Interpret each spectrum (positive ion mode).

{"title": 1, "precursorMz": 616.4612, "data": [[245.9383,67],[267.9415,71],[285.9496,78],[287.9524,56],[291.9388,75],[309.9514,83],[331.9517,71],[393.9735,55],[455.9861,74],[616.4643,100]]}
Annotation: Best ion formula, uncertain: C30H66NO11+. A better scan would help confirm this. Much of the strong signal is not assigned to this ion. RT = 297 s

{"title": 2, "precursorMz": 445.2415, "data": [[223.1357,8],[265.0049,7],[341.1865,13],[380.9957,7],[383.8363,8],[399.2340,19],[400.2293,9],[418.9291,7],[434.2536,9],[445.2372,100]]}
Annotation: Best ion formula, uncertain: C20H38NaO9+. A better scan would help confirm this. RT = 301 s

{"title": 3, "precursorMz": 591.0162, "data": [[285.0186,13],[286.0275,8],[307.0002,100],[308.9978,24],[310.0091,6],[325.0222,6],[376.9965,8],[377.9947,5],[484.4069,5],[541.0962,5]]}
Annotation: Composition C20H18Cl2N8NaO4S2+; not identified further. A better scan would help confirm this. Estimated probability 0.93. RT = 168 s

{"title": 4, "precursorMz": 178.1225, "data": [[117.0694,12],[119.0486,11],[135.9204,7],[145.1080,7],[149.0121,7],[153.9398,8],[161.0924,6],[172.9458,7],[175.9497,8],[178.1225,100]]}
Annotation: Composition C11H16NO+; not identified further. RT = 184 s

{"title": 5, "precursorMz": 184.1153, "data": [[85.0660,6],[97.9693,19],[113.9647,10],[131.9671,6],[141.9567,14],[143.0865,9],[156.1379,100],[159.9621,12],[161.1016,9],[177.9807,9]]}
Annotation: Reads as inorganic or metal-containing ion. A better scan would help confirm this. Estimated probability 0.76. RT = 198 s

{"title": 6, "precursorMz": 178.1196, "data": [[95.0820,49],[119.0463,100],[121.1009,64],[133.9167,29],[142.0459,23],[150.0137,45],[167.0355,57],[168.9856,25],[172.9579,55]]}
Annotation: Neutral losses: C3H9N to 119.0463. RT = 178 s

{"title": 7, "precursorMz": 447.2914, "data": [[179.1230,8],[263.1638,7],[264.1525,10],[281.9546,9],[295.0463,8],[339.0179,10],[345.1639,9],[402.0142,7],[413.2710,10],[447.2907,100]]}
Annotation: Best ion formula, uncertain: C21H44NaO8+. This ion alone may not settle the call. RT = 241 s

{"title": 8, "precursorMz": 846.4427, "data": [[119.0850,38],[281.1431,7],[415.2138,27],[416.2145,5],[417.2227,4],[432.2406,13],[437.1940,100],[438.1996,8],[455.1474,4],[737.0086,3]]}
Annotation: Best ion formula, uncertain: C48H64NO12+. This ion alone may not settle the call. Estimated probability 0.72. RT = 311 s.
Peak formulas, by exact mass: 119.0850 C9H11+ | 432.2406 C17H38NO11+ | 437.1940 C26H29O6+

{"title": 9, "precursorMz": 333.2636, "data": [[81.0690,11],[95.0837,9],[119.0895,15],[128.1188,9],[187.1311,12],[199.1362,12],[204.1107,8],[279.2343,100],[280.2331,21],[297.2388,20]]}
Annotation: Best ion formula, uncertain: C18H37O5+. A better scan would help confirm this. RT = 286 s

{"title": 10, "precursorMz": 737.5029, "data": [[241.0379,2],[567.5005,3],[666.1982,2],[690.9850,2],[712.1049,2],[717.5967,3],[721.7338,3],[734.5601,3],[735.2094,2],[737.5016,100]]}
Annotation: Best ion formula, uncertain: C36H74NaO13+. This ion alone may not settle the call. RT = 331 s

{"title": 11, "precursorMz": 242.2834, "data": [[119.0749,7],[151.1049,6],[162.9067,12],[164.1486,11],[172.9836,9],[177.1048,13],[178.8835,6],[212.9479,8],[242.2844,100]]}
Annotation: Best ion formula, uncertain: C16H36N+. RT = 294 s

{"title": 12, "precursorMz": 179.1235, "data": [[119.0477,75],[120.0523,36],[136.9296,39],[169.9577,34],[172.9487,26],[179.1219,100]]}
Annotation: Best ion formula, uncertain: C9H17NNaO+. The selected precursor is its M+1 isotope peak. RT = 322 s

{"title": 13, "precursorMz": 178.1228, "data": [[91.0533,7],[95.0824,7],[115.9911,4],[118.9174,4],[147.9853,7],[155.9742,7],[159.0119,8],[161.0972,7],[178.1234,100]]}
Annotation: Best ion formula, uncertain: C11H16NO+. RT = 239 s

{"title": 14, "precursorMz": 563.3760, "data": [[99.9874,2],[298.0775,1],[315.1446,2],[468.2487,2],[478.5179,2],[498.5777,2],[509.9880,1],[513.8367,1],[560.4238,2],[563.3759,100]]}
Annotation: Composition C27H56NaO10+; not identified further. This ion alone may not settle the call. RT = 282 s

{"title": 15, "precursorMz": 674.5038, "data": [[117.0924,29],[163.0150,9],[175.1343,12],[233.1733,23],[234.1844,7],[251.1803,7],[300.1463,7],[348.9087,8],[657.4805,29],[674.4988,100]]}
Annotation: Composition C33H72NO12+; not identified further. A better scan would help confirm this. RT = 317 s

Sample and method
Species: Homo sapiens
MS platform: maXis
Study design: Untargeted LC-MS/MS metabolomics of fecal swab samples from a large citizen-science human gut cohort.
Material: feces
Extract: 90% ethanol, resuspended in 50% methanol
Data set: AmericanGut3K dataset
Keywords: Fecal
